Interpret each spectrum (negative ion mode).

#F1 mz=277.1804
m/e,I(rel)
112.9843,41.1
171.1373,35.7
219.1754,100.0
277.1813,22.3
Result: Tentatively NPEC1, CCCCCCCCCc1ccc(OCC(=O)O)cc1 or a related isomer (C17H26O3, [M-H]-). Estimated probability 0.53.
Peak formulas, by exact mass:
  219.1754 C15H23O- (C2H2O2 lost)
  277.1813 C17H25O3- (precursor)
Chance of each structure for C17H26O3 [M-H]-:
  NPEC1, CCCCCCCCCc1ccc(OCC(=O)O)cc1, p=0.39
  2-[4-(7-methyloctyl)phenoxy]acetic acid, CC(C)CCCCCCc1ccc(OCC(=O)O)cc1, p=0.16
  other, p=0.45

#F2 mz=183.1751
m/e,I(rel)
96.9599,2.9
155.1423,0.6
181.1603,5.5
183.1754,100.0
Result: Ion C12H23O-, likely [M-H]- of C12H24O; structure open.

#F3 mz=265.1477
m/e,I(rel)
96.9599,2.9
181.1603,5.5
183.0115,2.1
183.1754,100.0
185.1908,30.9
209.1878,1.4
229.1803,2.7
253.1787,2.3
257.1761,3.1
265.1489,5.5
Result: Ion formula probably C12H25O4S-. Estimated probability 0.66.
Peak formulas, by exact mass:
  181.1603 C12H21O- (H4O3S lost)
  183.1754 C12H23O- (H2O3S lost)
  185.1908 C12H25O- (SO3 lost)
  265.1489 C12H25O4S- (precursor)
Chance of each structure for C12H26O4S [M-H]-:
  1-hydroxydodecane-1-sulfonic acid, CCCCCCCCCCCC(O)S(=O)(=O)O, p=0.11
  other, p=0.89
